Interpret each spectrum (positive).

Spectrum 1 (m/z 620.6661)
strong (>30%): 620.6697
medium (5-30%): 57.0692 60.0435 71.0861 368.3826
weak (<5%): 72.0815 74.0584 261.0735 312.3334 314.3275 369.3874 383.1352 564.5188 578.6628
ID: Formula candidates: C42H86NO+ (52% of fragment height). If C42H86NO+: assigned ions: 578.6628 C40H84N+, 74.0584 C3H8NO+, 72.0815 C4H10N+, 71.0861 C5H11+, 60.0435 C2H6NO+, 57.0692 C4H9+. Retention 5.6 min.

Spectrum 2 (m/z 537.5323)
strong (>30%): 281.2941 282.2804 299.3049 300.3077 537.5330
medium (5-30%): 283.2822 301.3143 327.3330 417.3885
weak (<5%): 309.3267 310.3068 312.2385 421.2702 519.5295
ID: Formula candidates: C34H69N2O2+ (46% of fragment height). Retention 5.6 min.

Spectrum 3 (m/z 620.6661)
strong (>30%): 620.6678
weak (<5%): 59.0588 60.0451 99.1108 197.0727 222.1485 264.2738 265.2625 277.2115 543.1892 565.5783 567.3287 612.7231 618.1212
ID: Fragments with one fitting formula: 60.0451 C2H6NO+, 59.0588 C2H7N2+. Retention 5.7 min.

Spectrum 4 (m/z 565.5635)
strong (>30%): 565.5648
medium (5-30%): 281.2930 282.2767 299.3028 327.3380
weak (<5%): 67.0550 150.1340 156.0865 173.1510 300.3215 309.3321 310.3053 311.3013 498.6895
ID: C36H73N2O2+; most likely C36H72N2O2 as [M+H]+. No structure assigned. Retention 5.7 min.
Chance of each structure for C36H72N2O2 [M+H]+: 0.44 N-[2-(hexadecanoylamino)ethyl]octadecanamide, CCCCCCCCCCCCCCCCCC(=O)NCCNC(=O)CCCCCCCCCCCCCCC; 0.08 N-[4-(hexadecanoylamino)butyl]hexadecanamide, CCCCCCCCCCCCCCCC(=O)NCCCCNC(=O)CCCCCCCCCCCCCCC; 0.48 none of these
Peak assignments: m/z 67.0550 C5H7+; m/z 281.2930 C18H37N2+; m/z 282.2767 C18H36NO+; m/z 299.3028 C18H39N2O+; m/z 327.3380 C20H43N2O+; m/z 565.5648 precursor

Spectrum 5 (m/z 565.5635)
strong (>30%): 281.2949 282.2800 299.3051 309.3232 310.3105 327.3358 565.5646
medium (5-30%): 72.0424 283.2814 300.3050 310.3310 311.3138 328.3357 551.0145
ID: Tentatively N-[2-(hexadecanoylamino)ethyl]octadecanamide, CCCCCCCCCCCCCCCCCC(=O)NCCNC(=O)CCCCCCCCCCCCCCC or a related isomer (C36H72N2O2, [M+H]+). Retention 5.7 min.
Chance of each structure for C36H72N2O2 [M+H]+: 0.70 N-[2-(hexadecanoylamino)ethyl]octadecanamide, CCCCCCCCCCCCCCCCCC(=O)NCCNC(=O)CCCCCCCCCCCCCCC; 0.30 none of these
Peak assignments: m/z 281.2949 C18H37N2+; m/z 282.2800 C18H36NO+; m/z 299.3051 C18H39N2O+; m/z 309.3232 C20H41N2+; m/z 310.3105 C20H40NO+; m/z 327.3358 C20H43N2O+; m/z 565.5646 precursor

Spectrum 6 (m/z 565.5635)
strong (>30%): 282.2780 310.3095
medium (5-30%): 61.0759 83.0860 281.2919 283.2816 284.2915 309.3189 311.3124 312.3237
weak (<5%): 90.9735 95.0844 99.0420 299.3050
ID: Likely N-[2-(hexadecanoylamino)ethyl]octadecanamide, CCCCCCCCCCCCCCCCCC(=O)NCCNC(=O)CCCCCCCCCCCCCCC or a close isomer (C36H72N2O2, [M+H]+). Likely class: Fatty Acyls. Retention 5.7 min.
Chance of each structure for C36H72N2O2 [M+H]+: 0.75 N-[2-(hexadecanoylamino)ethyl]octadecanamide, CCCCCCCCCCCCCCCCCC(=O)NCCNC(=O)CCCCCCCCCCCCCCC; 0.25 none of these
Peak assignments: m/z 61.0759 C2H9N2+; m/z 83.0860 C6H11+; m/z 95.0844 C7H11+; m/z 282.2780 C18H36NO+; m/z 299.3050 C18H39N2O+; m/z 310.3095 C20H40NO+; m/z 312.3237 C20H42NO+

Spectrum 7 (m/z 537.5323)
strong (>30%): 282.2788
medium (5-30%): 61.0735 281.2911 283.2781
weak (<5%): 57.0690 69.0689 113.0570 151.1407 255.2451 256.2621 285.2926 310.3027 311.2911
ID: Formula candidates: C34H69N2O2+ (45% of fragment height). Retention 5.7 min.

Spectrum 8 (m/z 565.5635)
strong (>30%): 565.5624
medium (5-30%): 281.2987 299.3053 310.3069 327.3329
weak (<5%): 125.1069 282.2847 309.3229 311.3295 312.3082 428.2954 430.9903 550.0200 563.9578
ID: Composition C36H73N2O2+; not identified further. A better scan would help confirm this. Retention 5.7 min.

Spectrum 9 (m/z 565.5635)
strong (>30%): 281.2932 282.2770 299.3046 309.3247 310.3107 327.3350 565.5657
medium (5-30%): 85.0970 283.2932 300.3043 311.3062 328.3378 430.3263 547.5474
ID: Likely N-[2-(hexadecanoylamino)ethyl]octadecanamide, CCCCCCCCCCCCCCCCCC(=O)NCCNC(=O)CCCCCCCCCCCCCCC or a close isomer (C36H72N2O2, [M+H]+). Retention 5.7 min.
Chance of each structure for C36H72N2O2 [M+H]+: 0.70 N-[2-(hexadecanoylamino)ethyl]octadecanamide, CCCCCCCCCCCCCCCCCC(=O)NCCNC(=O)CCCCCCCCCCCCCCC; 0.30 none of these
Peak assignments: m/z 281.2932 C18H37N2+; m/z 282.2770 C18H36NO+; m/z 299.3046 C18H39N2O+; m/z 309.3247 C20H41N2+; m/z 310.3107 C20H40NO+; m/z 311.3062 C19H39N2O+; m/z 327.3350 C20H43N2O+; m/z 565.5657 precursor

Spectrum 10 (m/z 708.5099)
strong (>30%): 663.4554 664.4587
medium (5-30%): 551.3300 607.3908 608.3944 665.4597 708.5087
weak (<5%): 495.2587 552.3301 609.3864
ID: Formula candidates: C37H75NO9P+ (92% of fragment height). Losses from the precursor: C2H7N to 663.4554. Retention 5.8 min.

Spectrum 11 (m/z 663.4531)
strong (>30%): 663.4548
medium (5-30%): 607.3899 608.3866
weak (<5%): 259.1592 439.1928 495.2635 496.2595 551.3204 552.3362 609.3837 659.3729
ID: Composition C42H64O4P+; not identified further. A better scan would help confirm this. Retention 5.8 min.

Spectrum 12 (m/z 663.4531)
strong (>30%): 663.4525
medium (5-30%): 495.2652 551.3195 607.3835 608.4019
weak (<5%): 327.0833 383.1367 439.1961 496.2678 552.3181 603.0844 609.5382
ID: Composition C42H64O4P+; not identified further. A better scan would help confirm this. Retention 5.8 min.

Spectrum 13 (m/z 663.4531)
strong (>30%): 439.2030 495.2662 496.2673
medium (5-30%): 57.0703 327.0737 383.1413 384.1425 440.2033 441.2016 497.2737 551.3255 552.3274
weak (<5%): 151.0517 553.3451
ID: [M+H]+ of C42H63O4P, probably Tris(2,4-di-tert-butylphenyl)phosphate, CC(C)(C)c1ccc(OP(=O)(Oc2ccc(C(C)(C)C)cc2C(C)(C)C)Oc2ccc(C(C)(C)C)cc2C(C)(C)C)c(C(C)(C)C)c1. Likely class: Organic phosphoric acids and derivatives. Retention 5.8 min.
Chance of each structure for C42H63O4P [M+H]+: 0.81 Tris(2,4-di-tert-butylphenyl)phosphate, CC(C)(C)c1ccc(OP(=O)(Oc2ccc(C(C)(C)C)cc2C(C)(C)C)Oc2ccc(C(C)(C)C)cc2C(C)(C)C)c(C(C)(C)C)c1; 0.19 none of these
Peak assignments: m/z 57.0703 C4H9+ from *C(C)(C)C; m/z 383.1413 C22H24O4P+; m/z 439.2030 C26H32O4P+; m/z 495.2662 C30H40O4P+; m/z 551.3255 C34H48O4P+

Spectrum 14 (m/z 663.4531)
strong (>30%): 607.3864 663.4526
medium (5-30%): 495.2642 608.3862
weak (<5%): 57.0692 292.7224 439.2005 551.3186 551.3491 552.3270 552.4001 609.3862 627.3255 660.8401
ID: C42H64O4P+; most likely C42H63O4P as [M+H]+. No structure assigned. Likely class: Organic phosphoric acids and derivatives. Retention 5.8 min.
Chance of each structure for C42H63O4P [M+H]+: 0.16 Tris(2,4-di-tert-butylphenyl)phosphate, CC(C)(C)c1ccc(OP(=O)(Oc2ccc(C(C)(C)C)cc2C(C)(C)C)Oc2ccc(C(C)(C)C)cc2C(C)(C)C)c(C(C)(C)C)c1; 0.04 CC(C)(C)c1cc(OP(=O)(Oc2ccc(C(C)(C)C)cc2C(C)(C)C)Oc2ccc(C(C)(C)C)cc2C(C)(C)C)cc(C(C)(C)C)c1; 0.03 tris(3,5-ditert-butylphenyl) phosphate, CC(C)(C)c1cc(OP(=O)(Oc2cc(C(C)(C)C)cc(C(C)(C)C)c2)Oc2cc(C(C)(C)C)cc(C(C)(C)C)c2)cc(C(C)(C)C)c1; 0.77 none of these
Peak assignments: m/z 57.0692 C4H9+; m/z 439.2005 C26H32O4P+; m/z 495.2642 C30H40O4P+; m/z 607.3864 C38H56O4P+ (loss of C4H8); m/z 663.4526 precursor

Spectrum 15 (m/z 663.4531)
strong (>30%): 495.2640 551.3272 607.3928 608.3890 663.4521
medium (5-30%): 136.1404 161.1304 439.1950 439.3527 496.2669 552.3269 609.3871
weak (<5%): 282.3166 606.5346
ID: C42H64O4P+; most likely C42H63O4P as [M+H]+. No structure assigned. A better scan would help confirm this. Retention 5.8 min.
Chance of each structure for C42H63O4P [M+H]+: 0.15 Tris(2,4-di-tert-butylphenyl)phosphate, CC(C)(C)c1ccc(OP(=O)(Oc2ccc(C(C)(C)C)cc2C(C)(C)C)Oc2ccc(C(C)(C)C)cc2C(C)(C)C)c(C(C)(C)C)c1; 0.04 CC(C)(C)c1cc(OP(=O)(Oc2ccc(C(C)(C)C)cc2C(C)(C)C)Oc2ccc(C(C)(C)C)cc2C(C)(C)C)cc(C(C)(C)C)c1; 0.03 tris(3,5-ditert-butylphenyl) phosphate, CC(C)(C)c1cc(OP(=O)(Oc2cc(C(C)(C)C)cc(C(C)(C)C)c2)Oc2cc(C(C)(C)C)cc(C(C)(C)C)c2)cc(C(C)(C)C)c1; 0.78 none of these
Peak assignments: m/z 495.2640 C30H40O4P+; m/z 551.3272 C34H48O4P+; m/z 607.3928 C38H56O4P+ (loss of C4H8); m/z 663.4521 precursor

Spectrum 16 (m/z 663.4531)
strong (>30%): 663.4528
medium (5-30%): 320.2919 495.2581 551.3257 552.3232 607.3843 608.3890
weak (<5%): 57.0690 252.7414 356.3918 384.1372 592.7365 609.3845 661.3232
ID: Composition C42H64O4P+; not identified further. A better scan would help confirm this. Retention 5.8 min.

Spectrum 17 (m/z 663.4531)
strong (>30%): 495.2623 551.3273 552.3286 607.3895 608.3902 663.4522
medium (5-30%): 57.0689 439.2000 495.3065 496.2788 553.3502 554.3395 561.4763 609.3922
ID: [M+H]+ of C42H63O4P, probably Tris(2,4-di-tert-butylphenyl)phosphate, CC(C)(C)c1ccc(OP(=O)(Oc2ccc(C(C)(C)C)cc2C(C)(C)C)Oc2ccc(C(C)(C)C)cc2C(C)(C)C)c(C(C)(C)C)c1. Likely class: Organic phosphoric acids and derivatives. Retention 5.9 min.
Chance of each structure for C42H63O4P [M+H]+: 0.86 Tris(2,4-di-tert-butylphenyl)phosphate, CC(C)(C)c1ccc(OP(=O)(Oc2ccc(C(C)(C)C)cc2C(C)(C)C)Oc2ccc(C(C)(C)C)cc2C(C)(C)C)c(C(C)(C)C)c1; 0.14 none of these
Peak assignments: m/z 57.0689 C4H9+ from *C(C)(C)C; m/z 439.2000 C26H32O4P+; m/z 495.2623 C30H40O4P+; m/z 495.3065 C31H44O3P+; m/z 551.3273 C34H48O4P+; m/z 607.3895 C38H56O4P+ (loss of C4H8); m/z 663.4522 precursor

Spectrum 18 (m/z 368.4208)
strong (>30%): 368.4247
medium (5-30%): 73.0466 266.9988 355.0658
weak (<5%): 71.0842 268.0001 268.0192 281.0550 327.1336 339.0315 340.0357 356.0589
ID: Reads as siloxane background ion. Retention 5.9 min.

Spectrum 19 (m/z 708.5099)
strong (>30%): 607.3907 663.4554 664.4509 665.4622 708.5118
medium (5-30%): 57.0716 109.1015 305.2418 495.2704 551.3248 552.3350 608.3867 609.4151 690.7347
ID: Formula candidates: C37H75NO9P+ (78% of fragment height). Losses from the precursor: C2H7N to 663.4554. Fragments with one fitting formula: 109.1015 C8H13+. Retention 6.0 min.

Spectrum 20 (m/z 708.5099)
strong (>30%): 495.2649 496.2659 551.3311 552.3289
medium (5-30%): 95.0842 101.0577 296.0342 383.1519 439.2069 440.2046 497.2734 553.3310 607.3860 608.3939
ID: No annotation. Retention 6.0 min.

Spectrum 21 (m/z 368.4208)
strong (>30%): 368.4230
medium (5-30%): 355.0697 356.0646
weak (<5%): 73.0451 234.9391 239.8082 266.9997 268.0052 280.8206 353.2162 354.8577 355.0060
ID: Composition C25H54N+; not identified further. A better scan would help confirm this. Retention 6.0 min.

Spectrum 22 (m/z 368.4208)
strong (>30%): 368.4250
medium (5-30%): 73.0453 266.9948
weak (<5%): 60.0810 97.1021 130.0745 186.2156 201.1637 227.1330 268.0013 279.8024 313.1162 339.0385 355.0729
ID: Reads as siloxane background ion. Retention 6.0 min.

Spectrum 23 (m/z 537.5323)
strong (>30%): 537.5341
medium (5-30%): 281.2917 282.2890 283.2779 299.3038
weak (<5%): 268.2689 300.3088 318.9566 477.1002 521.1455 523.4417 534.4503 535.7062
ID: Composition C34H69N2O2+; not identified further. A better scan would help confirm this. Retention 6.0 min.

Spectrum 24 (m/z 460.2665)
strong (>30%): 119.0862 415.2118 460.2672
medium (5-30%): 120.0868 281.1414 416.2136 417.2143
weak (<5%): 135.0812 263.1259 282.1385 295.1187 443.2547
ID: Losses from the precursor: C2H7N to 415.2118. Fragments with one fitting formula: 119.0862 C9H11+. Retention 6.0 min.

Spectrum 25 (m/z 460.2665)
strong (>30%): 119.0855
medium (5-30%): 85.0279 107.0852 108.0869 111.0419 120.0893 131.0846 135.0794 136.0799 321.7093
weak (<5%): 83.0499 91.0548 130.0573 133.0634
ID: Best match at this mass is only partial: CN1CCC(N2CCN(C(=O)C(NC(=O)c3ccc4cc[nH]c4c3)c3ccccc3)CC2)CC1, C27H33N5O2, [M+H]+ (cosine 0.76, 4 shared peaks). Fragments with one fitting formula: 119.0855 C9H11+. Retention 6.0 min.

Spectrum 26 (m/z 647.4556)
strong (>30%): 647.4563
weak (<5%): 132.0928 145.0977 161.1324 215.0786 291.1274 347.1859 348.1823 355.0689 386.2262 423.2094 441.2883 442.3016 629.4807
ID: C42H64O3P+; most likely C42H63O3P as [M+H]+. No structure assigned. Likely class: Benzene and substituted derivatives. A better scan would help confirm this. Retention 6.0 min.
Chance of each structure for C42H63O3P [M+H]+: 0.30 Irgafos 168, CC(C)(C)c1ccc(OP(Oc2ccc(C(C)(C)C)cc2C(C)(C)C)Oc2ccc(C(C)(C)C)cc2C(C)(C)C)c(C(C)(C)C)c1; 0.06 tris(3,5-ditert-butylphenyl) phosphite, CC(C)(C)c1cc(OP(Oc2cc(C(C)(C)C)cc(C(C)(C)C)c2)Oc2cc(C(C)(C)C)cc(C(C)(C)C)c2)cc(C(C)(C)C)c1; 0.64 none of these
Peak assignments: m/z 161.1324 C12H17+; m/z 423.2094 C26H32O3P+; m/z 647.4563 precursor

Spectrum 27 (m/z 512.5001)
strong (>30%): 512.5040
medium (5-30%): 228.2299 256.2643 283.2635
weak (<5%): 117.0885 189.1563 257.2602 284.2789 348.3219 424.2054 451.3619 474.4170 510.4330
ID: Formula candidates: C32H66NO3+ (45% of fragment height). If C32H66NO3+: main product ions: 283.2635 C18H35O2+, 256.2643 C16H34NO+, 228.2299 C14H30NO+. Retention 6.1 min.

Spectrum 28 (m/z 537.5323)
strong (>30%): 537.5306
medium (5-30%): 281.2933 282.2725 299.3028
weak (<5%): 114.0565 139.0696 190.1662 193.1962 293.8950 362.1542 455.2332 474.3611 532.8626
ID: Composition C34H69N2O2+; not identified further. A better scan would help confirm this. Retention 6.1 min.

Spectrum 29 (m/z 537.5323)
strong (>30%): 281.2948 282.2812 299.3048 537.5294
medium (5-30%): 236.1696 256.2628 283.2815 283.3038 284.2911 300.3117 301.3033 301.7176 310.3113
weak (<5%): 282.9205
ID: C34H69N2O2+; most likely C34H68N2O2 as [M+H]+. No structure assigned. A better scan would help confirm this. Retention 6.1 min.
Chance of each structure for C34H68N2O2 [M+H]+: 0.45 N-[2-(hexadecanoylamino)ethyl]hexadecanamide, CCCCCCCCCCCCCCCC(=O)NCCNC(=O)CCCCCCCCCCCCCCC; 0.55 none of these
Peak assignments: m/z 256.2628 C16H34NO+; m/z 281.2948 C18H37N2+; m/z 282.2812 C18H36NO+; m/z 299.3048 C18H39N2O+; m/z 310.3113 C20H40NO+; m/z 537.5294 precursor

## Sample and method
Instrument: 6545 Quadrupole Time-of-Flight (Agilent)
Preparation in this study: Fungi grown on solid agar plates, extracted with EtOAc, analysed by LC-MS on an Agilent 6545 Q-TOF in positive mode.
Study design: Comparative GNPS molecular networking of extracts from many co-isolated fish gut-derived fungi guided discovery of scopularide lipodepsipeptides. This dataset includes extracts of Scopulariopsis sp. CMB-F115 and medium blanks.
Run details: run type: medium control
Dataset: CMB-F115 Scopulariopsis Lipodepsipeptides
MassIVE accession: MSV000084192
